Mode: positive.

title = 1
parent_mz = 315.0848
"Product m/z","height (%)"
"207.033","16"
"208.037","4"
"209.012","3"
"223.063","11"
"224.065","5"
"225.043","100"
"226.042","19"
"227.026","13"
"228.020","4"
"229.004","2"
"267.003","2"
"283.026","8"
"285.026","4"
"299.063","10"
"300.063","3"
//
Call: Likely siloxane background ion. (p = 0.95). Elutes at 299 s.

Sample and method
MS platform: maXis
Study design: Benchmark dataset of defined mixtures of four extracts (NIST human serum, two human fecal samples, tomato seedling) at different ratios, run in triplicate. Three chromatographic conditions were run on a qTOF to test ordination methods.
Run type: blank
Title: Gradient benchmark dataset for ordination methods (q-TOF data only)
